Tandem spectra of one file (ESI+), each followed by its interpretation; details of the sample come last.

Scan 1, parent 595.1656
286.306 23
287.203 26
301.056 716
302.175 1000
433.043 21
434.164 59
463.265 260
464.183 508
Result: Best ion formula, uncertain: C27H31O15+. This scan alone may not settle the call. tR 46.5 min. Collision energy 35.

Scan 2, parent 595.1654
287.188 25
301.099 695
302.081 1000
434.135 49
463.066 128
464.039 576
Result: The ion is C27H31O15+. This scan alone may not settle the call. tR 46.5 min. Collision energy 35.

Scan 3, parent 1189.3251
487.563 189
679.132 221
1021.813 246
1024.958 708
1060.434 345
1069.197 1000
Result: Best ion formula, uncertain: C54H61O30+. This scan alone may not settle the call. Much of the strong signal is not assigned to this ion. tR 46.5 min. Collision energy 35.

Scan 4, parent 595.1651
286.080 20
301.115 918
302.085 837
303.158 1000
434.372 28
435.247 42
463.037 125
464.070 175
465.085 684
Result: The ion is C27H31O15+. This scan alone may not settle the call. tR 46.6 min. Collision energy 35.

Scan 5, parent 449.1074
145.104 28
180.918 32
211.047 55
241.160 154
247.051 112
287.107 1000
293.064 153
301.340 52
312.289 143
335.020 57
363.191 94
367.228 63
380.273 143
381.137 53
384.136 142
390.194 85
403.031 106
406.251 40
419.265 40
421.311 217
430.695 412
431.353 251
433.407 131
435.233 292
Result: Best ion formula, uncertain: C21H21O11+. This scan alone may not settle the call. Much of the strong signal is not assigned to this ion. tR 46.6 min. Collision energy 35.

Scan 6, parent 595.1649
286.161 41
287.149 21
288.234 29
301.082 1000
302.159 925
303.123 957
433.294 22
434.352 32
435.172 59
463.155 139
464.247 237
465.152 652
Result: The ion is C27H31O15+. This scan alone may not settle the call. Much of the strong signal is not assigned to this ion. tR 46.6 min. Collision energy 35.

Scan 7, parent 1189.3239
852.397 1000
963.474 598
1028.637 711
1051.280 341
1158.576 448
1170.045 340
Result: Best ion formula, uncertain: C54H61O30+. This scan alone may not settle the call. Much of the strong signal is not assigned to this ion. tR 46.6 min. Collision energy 35.

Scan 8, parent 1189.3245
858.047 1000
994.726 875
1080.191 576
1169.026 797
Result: Best ion formula, uncertain: C54H61O30+. This scan alone may not settle the call. Much of the strong signal is not assigned to this ion. tR 46.6 min. Collision energy 35.

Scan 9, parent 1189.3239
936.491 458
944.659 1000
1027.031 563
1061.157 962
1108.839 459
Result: Best ion formula, uncertain: C54H61O30+. Much of the strong signal is not assigned to this ion. tR 46.6 min. Collision energy 35.

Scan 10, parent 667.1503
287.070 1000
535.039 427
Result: The ion is C29H31O18+. This scan alone may not settle the call. tR 46.7 min. Collision energy 35.
Peaks:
- 287.070 C19H11O3+

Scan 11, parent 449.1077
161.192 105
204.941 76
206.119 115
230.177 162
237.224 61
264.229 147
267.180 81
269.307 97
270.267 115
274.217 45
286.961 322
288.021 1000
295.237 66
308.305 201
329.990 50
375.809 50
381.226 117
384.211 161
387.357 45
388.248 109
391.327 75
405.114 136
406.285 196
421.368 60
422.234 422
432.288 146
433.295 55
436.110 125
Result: Best ion formula, uncertain: C21H21O11+. Much of the strong signal is not assigned to this ion. tR 46.7 min. Collision energy 35.

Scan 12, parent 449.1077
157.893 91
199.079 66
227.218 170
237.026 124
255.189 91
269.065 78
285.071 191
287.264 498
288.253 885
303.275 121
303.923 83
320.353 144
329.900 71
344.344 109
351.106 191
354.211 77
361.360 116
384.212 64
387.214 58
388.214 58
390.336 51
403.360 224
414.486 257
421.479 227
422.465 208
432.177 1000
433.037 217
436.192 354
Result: Best ion formula, uncertain: C21H21O11+. Much of the strong signal is not assigned to this ion. tR 46.7 min. Collision energy 35.

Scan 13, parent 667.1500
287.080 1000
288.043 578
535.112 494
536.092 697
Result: The ion is C29H31O18+. This scan alone may not settle the call. tR 46.7 min. Collision energy 35.

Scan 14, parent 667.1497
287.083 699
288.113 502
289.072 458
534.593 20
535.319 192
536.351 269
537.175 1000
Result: The ion is C29H31O18+. This scan alone may not settle the call. tR 46.8 min. Collision energy 35.

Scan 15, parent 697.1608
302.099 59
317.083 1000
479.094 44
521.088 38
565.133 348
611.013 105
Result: Tentative formulas, best first: C24H34N4O18P+ (score 0.09, explains 82%). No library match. tR 46.8 min. Collision energy 35.

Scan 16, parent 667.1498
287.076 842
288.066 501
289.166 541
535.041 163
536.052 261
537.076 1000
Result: The ion is C29H31O18+. This scan alone may not settle the call. tR 46.8 min. Collision energy 35.

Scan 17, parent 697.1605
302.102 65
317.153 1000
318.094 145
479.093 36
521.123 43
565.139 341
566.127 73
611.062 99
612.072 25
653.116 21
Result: The ion is C30H33O19+. Class: Flavonoids. This scan alone may not settle the call. tR 46.9 min. Collision energy 35.
Peaks:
- 565.139 C22H29O17+
- 318.094 C13H18O9+•
- 317.153 C22H21O2+

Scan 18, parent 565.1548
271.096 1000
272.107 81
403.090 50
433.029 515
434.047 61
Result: Best ion formula, uncertain: C26H29O14+. This scan alone may not settle the call. tR 46.9 min. Collision energy 35.
Possible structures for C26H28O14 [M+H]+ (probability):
- Schaftoside, O=c1cc(-c2ccc(O)cc2)oc2c(C3OCC(O)C(O)C3O)c(O)c(C3OC(CO)C(O)C(O)C3O)c(O)c12 (11%)
- other (89%)
Peaks:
- 271.096 C16H15O4+

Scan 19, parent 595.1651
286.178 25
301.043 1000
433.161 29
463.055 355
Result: Best ion formula, uncertain: C27H31O15+. This scan alone may not settle the call. tR 47.0 min. Collision energy 35.

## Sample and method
Listed for the study as a whole: Petroselinum crispum, blank sample
Mass spectrometer: LTQ-FT (Thermo Fisher Scientific)
This injection: tissue: shoot; treatment: greenhouse grown, 34S labeled; cultivar: Paramount; organism: Petroselinum crispum
Dataset: LC-MS analysis of parsley
